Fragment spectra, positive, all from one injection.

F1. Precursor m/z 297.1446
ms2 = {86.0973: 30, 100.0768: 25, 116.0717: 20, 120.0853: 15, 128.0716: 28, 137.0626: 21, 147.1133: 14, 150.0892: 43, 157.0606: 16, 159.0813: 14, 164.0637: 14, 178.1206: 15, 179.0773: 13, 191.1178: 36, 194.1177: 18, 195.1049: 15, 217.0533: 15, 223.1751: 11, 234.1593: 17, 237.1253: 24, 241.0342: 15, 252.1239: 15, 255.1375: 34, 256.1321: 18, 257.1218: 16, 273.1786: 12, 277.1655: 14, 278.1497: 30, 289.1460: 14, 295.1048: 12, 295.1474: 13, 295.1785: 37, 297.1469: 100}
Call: Neutral losses: CH3NO to 252.1239. Best ion formula, uncertain: C14H21N2O5+. This scan alone may not settle the call. Retention time: 152 s.

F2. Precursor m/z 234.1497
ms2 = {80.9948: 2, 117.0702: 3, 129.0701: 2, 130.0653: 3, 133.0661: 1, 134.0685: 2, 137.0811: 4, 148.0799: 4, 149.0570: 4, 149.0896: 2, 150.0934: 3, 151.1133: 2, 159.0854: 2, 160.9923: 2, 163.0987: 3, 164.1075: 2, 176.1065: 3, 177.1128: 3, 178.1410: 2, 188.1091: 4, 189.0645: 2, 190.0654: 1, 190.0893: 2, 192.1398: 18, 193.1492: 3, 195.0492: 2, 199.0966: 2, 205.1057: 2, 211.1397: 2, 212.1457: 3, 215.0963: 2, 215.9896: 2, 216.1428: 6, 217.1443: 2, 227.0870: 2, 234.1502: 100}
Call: Neutral losses: C2H2O to 192.1398, C2H6O to 188.1091. Ion formula C14H20NO2+; adduct and structure open. Retention time: 154 s.

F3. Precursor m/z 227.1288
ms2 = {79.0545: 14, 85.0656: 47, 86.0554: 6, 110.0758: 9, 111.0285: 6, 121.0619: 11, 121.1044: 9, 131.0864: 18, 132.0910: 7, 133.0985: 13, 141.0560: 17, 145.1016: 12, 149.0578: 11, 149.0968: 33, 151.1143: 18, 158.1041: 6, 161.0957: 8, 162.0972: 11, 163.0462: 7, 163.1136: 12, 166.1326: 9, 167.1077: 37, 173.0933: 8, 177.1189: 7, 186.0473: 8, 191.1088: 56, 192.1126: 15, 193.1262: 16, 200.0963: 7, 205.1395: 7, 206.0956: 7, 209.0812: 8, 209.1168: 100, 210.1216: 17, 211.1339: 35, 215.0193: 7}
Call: Neutral losses: 2 H2O to 191.1088, C2H4O2 to 167.1077, CH2O2 + H2O to 163.1136. Fragments with one fitting formula: 149.0968 C10H13O+, 85.0656 C5H9O+, 79.0545 C6H7+. Retention time: 154 s.

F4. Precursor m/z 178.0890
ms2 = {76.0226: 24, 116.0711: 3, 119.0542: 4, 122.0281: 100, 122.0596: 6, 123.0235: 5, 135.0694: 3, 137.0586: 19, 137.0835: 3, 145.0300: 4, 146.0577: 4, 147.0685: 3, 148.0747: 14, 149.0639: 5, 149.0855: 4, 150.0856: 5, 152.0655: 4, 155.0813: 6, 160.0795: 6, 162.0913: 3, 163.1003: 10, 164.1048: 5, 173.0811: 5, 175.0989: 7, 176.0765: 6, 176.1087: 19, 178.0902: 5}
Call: C7H16NO2S+; most likely C7H15NO2S as [M+H]+. No structure assigned. This scan alone may not settle the call. Confidence 0.78. Retention time: 155 s.

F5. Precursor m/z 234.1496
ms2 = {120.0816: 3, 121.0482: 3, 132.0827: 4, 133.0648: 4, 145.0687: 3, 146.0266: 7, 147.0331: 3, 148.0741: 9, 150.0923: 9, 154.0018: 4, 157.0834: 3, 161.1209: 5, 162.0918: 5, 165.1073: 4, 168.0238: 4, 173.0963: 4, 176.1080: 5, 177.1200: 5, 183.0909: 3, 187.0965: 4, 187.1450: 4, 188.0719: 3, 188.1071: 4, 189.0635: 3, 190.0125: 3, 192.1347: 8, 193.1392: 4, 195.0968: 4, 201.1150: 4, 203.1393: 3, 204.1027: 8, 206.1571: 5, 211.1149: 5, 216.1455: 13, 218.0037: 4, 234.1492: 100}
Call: Neutral losses: C2H6O to 188.1071. Best ion formula, uncertain: C14H20NO2+. Retention time: 155 s.

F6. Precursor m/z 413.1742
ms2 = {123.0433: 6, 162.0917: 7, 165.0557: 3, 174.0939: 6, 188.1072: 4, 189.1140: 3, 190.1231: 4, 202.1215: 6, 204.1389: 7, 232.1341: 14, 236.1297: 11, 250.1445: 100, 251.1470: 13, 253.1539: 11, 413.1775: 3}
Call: Best ion formula, uncertain: C19H29N2O6S+. Confidence 0.53. Retention time: 157 s.

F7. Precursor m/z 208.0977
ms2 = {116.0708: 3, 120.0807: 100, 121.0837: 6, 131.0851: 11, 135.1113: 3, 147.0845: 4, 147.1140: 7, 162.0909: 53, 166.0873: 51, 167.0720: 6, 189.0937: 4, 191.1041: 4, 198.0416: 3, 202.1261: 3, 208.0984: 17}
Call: Neutral losses: C2H2O to 166.0873. [M+H]+ of C11H13NO3, probably N-acetylphenylalanine, CC(=O)NC(Cc1ccccc1)C(=O)O. Class: Carboxylic acids and derivatives. Confidence 0.76. Retention time: 158 s.
Structure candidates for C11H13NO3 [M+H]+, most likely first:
  N-acetylphenylalanine, CC(=O)NC(Cc1ccccc1)C(=O)O, p=76%
  4-benzyl-2-(hydroxymethyl)-1,3-oxazolidin-5-one, O=C1OC(CO)NC1Cc1ccccc1, p=4%
  none of these, p=20%

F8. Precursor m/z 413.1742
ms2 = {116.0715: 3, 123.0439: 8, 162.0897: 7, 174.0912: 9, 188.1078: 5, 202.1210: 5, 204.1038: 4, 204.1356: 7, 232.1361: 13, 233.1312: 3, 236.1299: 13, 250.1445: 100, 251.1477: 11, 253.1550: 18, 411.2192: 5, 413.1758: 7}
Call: Best ion formula, uncertain: C19H29N2O6S+. Confidence 0.53. Retention time: 158 s.

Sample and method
Organism or sample type: Mus musculus
Mass spectrometer: maXis
Study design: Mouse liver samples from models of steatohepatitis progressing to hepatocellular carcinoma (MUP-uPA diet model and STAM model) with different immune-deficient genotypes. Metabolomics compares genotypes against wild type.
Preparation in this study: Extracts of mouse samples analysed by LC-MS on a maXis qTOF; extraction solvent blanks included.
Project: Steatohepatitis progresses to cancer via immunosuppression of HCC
